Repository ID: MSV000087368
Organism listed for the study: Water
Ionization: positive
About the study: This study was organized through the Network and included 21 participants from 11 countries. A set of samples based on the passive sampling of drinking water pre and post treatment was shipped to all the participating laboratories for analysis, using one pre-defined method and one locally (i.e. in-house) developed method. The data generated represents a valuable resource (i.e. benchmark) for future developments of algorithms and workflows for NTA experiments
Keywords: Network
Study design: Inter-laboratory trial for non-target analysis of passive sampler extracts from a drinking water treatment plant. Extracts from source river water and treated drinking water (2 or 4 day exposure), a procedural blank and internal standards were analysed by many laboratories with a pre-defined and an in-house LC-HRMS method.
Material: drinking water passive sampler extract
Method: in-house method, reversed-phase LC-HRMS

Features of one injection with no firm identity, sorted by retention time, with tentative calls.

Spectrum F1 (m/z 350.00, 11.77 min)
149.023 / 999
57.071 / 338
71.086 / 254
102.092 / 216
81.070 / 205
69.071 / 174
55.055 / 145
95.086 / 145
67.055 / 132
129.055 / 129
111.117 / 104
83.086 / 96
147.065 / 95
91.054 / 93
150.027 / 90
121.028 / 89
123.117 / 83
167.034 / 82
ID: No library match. No formula scored well. Small ions: 129.055 C6H9O3+, 123.117 C9H15+, 111.117 C8H15+, 91.054 C7H7+, 83.086 C6H11+, 81.070 C6H9+.

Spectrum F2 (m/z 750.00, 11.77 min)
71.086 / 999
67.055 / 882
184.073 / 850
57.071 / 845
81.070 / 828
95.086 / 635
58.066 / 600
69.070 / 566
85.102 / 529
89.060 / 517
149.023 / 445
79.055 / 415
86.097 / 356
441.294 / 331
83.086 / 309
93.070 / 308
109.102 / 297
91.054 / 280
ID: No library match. No formula scored well. Small ions: 109.102 C8H13+, 91.054 C7H7+, 89.060 C4H9O2+, 86.097 C5H12N+, 85.102 C6H13+, 83.086 C6H11+, 81.070 C6H9+. Possible markers: 91.054 (benzyl or tropylium), 89.060 (polyethylene glycol unit).

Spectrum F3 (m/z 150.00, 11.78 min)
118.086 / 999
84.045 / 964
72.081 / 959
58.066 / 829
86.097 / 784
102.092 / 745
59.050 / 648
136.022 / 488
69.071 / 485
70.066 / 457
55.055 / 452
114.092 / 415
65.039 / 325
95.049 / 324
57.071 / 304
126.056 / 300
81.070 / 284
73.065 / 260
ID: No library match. No formula scored well.

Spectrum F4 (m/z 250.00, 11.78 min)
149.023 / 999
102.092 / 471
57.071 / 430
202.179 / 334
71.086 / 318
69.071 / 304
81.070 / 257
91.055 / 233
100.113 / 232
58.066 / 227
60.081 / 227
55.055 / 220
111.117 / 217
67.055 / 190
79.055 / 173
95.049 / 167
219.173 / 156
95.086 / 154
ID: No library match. No formula scored well. Small ions: 95.049 C6H7O+.

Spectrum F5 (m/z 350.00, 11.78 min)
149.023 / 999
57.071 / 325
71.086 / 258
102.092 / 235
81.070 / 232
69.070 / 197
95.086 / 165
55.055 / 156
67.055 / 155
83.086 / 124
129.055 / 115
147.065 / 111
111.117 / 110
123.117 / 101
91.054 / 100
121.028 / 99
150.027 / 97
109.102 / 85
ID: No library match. No formula scored well. Small ions: 129.055 C6H9O3+, 123.117 C9H15+, 111.117 C8H15+, 109.102 C8H13+, 91.054 C7H7+, 83.086 C6H11+, 81.070 C6H9+.

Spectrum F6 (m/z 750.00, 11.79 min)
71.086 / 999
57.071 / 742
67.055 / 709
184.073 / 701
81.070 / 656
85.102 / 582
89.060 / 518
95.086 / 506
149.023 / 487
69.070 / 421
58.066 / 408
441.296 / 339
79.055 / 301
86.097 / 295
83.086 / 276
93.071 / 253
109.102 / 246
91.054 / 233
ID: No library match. No formula scored well. Small ions: 109.102 C8H13+, 91.054 C7H7+, 89.060 C4H9O2+, 85.102 C6H13+, 83.086 C6H11+, 81.070 C6H9+. Possible markers: 91.054 (benzyl or tropylium), 89.060 (polyethylene glycol unit).

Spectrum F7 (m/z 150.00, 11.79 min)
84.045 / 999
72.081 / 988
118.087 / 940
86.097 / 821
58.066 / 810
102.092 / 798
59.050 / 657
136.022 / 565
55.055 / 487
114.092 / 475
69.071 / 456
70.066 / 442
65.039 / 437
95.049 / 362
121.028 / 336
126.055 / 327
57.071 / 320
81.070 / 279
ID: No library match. No formula scored well.

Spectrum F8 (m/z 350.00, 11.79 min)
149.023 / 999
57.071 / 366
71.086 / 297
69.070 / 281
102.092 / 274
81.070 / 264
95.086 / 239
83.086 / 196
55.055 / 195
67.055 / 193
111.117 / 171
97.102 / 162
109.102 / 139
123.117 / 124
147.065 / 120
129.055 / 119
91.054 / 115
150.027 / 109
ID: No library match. No formula scored well. Small ions: 129.055 C6H9O3+, 123.117 C9H15+, 111.117 C8H15+, 109.102 C8H13+, 91.054 C7H7+, 83.086 C6H11+, 81.070 C6H9+.

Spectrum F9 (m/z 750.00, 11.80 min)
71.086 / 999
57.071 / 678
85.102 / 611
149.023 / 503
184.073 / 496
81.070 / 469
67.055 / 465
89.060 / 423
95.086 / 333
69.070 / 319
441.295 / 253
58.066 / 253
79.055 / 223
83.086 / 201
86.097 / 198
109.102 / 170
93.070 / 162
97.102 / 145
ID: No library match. No formula scored well. Small ions: 109.102 C8H13+, 89.060 C4H9O2+, 85.102 C6H13+, 83.086 C6H11+, 81.070 C6H9+. Possible markers: 89.060 (polyethylene glycol unit).

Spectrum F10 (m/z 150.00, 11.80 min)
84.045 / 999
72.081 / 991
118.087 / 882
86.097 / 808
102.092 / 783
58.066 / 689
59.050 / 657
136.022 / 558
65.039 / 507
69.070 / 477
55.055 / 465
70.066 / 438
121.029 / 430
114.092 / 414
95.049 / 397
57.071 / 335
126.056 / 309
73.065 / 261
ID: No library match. No formula scored well.

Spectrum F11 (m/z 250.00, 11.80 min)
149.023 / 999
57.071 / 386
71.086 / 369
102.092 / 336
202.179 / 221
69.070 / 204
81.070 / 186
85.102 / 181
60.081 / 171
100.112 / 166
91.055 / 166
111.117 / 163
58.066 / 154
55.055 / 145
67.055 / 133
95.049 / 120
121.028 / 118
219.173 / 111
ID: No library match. No formula scored well. Small ions: 95.049 C6H7O+.

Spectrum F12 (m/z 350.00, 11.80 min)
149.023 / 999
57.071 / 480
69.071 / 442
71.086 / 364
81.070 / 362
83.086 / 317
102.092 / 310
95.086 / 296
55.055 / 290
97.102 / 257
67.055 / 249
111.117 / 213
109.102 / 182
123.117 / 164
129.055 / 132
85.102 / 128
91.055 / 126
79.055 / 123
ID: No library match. No formula scored well. Small ions: 129.055 C6H9O3+, 123.117 C9H15+, 111.117 C8H15+, 109.102 C8H13+, 91.055 C7H7+, 85.102 C6H13+, 83.086 C6H11+, 81.070 C6H9+.

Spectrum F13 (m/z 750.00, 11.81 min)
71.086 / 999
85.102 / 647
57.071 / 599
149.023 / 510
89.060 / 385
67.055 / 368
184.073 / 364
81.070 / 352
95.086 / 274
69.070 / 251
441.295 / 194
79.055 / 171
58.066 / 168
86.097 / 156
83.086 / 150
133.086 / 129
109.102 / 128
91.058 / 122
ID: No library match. No formula scored well. Small ions: 109.102 C8H13+, 89.060 C4H9O2+, 85.102 C6H13+, 83.086 C6H11+, 81.070 C6H9+. Possible markers: 89.060 (polyethylene glycol unit).

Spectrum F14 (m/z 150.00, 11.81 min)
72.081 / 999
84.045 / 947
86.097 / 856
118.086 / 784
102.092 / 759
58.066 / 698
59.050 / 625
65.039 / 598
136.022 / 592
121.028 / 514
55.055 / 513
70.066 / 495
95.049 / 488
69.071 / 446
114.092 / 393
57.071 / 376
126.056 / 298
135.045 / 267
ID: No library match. No formula scored well.

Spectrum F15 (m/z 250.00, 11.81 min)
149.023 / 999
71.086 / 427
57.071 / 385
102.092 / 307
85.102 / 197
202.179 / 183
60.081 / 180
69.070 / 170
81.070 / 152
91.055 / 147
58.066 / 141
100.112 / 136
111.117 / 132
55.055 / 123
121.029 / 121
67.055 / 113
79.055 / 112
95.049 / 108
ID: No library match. No formula scored well. Small ions: 95.049 C6H7O+.
